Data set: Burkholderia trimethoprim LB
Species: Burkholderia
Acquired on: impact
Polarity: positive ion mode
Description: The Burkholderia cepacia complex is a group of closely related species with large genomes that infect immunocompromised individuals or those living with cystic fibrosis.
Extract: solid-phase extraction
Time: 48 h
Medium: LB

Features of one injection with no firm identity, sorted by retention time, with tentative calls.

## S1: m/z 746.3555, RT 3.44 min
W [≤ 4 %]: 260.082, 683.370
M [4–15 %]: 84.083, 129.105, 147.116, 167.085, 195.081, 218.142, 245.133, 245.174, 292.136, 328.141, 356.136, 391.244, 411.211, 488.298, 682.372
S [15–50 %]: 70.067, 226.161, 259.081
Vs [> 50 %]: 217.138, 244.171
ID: Main product ions: 259.081 C11H15O7+, 195.081 C14H11O+. Likely formula C35H51N7O9S ([M+H]+, ion C35H52N7O9S+).

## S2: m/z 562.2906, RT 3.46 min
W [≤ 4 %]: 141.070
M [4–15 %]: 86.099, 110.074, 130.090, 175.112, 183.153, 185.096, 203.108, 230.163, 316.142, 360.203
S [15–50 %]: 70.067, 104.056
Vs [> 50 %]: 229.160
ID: Likely formula C24H43N5O8S ([M+H]+, ion C24H44N5O8S+). A better scan would help confirm this. Confidence 0.92.

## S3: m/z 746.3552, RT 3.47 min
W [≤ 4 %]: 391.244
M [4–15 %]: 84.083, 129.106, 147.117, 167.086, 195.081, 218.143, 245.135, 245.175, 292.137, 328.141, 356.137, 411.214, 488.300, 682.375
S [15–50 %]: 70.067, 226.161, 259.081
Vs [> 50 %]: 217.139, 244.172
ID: Main product ions: 245.135 C8H17N6O3+, 195.081 C14H11O+, 147.117 C11H15+. Likely formula C35H51N7O9S ([M+H]+, ion C35H52N7O9S+). Confidence 0.85.
Ranked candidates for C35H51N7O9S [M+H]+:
- CS(=O)CCC(NC(=O)C1CCC(=O)N1)C(=O)N1CCCC1C(=O)NC(Cc1ccccc1)C(=O)N1CCCC1C(=O)NC(CCCCN)C(=O)O (in silico) (0.20)
- something else (0.80)

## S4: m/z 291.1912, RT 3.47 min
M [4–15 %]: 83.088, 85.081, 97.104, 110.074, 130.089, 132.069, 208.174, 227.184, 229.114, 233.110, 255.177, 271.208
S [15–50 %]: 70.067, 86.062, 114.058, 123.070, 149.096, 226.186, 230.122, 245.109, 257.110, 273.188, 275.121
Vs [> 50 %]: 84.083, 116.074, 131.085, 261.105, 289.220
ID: Composition C13H27N2O5+; not identified further. A better scan would help confirm this. Much of the strong signal is not assigned to this ion.

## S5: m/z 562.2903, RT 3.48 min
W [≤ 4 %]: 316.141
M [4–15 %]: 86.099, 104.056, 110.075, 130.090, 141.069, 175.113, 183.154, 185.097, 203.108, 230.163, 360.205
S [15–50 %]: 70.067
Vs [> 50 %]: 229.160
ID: Likely formula C24H43N5O8S ([M+H]+, ion C24H44N5O8S+). A better scan would help confirm this. Confidence 0.92.

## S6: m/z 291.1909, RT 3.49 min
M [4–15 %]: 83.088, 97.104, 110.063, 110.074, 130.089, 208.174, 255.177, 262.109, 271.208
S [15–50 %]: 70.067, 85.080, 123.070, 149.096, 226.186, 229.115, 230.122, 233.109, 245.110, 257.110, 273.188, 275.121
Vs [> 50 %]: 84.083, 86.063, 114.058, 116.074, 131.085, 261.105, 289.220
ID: Composition C13H27N2O5+; not identified further. A better scan would help confirm this. Much of the strong signal is not assigned to this ion.

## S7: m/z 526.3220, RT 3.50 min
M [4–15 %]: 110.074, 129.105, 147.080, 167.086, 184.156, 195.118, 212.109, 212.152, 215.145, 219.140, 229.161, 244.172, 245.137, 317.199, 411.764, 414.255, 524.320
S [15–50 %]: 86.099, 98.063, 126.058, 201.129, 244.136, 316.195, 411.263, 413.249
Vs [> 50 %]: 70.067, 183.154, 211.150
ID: Composition C25H44N5O7+; not identified further. A better scan would help confirm this.

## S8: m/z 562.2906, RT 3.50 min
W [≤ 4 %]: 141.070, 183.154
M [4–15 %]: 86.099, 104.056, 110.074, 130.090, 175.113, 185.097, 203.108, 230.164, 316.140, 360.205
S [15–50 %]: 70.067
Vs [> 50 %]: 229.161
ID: Likely formula C24H43N5O8S ([M+H]+, ion C24H44N5O8S+). A better scan would help confirm this. Confidence 0.92.

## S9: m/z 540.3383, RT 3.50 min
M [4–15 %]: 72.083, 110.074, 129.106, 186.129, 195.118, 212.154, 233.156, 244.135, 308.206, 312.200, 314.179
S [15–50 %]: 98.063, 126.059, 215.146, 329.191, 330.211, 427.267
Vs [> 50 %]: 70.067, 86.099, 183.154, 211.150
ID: Composition C26H46N5O7+; not identified further. A better scan would help confirm this.

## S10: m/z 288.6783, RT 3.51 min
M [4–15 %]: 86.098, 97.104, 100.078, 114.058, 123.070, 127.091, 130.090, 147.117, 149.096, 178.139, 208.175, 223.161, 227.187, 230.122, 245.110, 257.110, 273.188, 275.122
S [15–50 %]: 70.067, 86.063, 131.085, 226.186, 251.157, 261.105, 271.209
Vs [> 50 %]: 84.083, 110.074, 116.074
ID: Not annotated.

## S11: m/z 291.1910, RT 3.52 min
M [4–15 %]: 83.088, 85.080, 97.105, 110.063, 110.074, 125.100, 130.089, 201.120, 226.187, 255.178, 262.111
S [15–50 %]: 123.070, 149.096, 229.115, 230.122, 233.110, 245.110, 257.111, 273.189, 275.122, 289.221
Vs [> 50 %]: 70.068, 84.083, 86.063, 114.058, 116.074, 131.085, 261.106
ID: Composition C13H27N2O5+; not identified further. A better scan would help confirm this. Much of the strong signal is not assigned to this ion.

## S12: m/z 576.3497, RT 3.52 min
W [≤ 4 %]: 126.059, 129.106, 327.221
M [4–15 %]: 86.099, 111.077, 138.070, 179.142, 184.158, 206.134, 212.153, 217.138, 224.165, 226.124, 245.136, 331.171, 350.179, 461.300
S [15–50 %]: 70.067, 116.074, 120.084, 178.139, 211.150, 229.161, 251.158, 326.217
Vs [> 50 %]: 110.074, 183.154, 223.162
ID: Composition C28H46N7O6+; not identified further. A better scan would help confirm this.

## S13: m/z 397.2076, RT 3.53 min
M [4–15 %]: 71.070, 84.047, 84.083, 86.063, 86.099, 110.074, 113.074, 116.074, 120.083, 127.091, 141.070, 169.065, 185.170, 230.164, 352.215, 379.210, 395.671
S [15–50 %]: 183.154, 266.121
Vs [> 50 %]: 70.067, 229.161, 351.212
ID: Composition C18H29N4O6+; not identified further. A better scan would help confirm this.

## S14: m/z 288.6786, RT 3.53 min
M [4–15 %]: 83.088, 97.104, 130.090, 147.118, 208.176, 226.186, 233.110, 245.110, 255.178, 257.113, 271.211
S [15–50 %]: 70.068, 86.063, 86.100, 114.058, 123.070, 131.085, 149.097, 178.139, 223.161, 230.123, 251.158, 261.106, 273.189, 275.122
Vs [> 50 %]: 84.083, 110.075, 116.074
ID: Not annotated.

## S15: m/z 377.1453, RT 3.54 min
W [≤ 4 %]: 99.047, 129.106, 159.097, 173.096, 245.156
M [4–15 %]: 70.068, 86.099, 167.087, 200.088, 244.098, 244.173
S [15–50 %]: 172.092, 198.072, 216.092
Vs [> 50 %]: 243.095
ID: Main product ions: 200.088 C4H14N3O6+, 198.072 C4H12N3O6+. Tentative composition C17H21N4O6+.

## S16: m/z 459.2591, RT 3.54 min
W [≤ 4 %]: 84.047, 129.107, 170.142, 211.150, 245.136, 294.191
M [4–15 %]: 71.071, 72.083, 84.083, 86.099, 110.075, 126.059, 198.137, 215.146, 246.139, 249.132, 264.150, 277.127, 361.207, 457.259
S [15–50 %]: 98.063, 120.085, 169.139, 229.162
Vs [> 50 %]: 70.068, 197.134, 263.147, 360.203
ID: Tentative composition C24H35N4O5+. A better scan would help confirm this.

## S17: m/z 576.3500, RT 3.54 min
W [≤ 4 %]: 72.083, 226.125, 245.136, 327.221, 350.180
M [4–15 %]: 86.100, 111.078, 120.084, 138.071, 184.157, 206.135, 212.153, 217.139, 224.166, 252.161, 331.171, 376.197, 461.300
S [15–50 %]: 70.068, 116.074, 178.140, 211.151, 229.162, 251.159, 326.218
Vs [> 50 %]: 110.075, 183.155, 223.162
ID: Composition C28H46N7O6+; not identified further. A better scan would help confirm this.

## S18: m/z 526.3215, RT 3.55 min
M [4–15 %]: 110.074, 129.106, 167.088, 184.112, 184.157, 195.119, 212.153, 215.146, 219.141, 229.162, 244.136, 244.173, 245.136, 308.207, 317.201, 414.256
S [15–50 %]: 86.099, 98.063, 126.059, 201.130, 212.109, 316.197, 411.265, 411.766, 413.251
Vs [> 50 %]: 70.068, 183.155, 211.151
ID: Tentative composition C25H44N5O7+. A better scan would help confirm this. Much of the strong signal is not assigned to this ion.

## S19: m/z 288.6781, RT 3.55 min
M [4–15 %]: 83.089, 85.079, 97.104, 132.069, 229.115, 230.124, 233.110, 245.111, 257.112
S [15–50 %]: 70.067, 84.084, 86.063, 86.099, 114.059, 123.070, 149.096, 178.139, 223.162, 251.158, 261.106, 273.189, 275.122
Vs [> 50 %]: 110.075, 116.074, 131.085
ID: Not annotated.
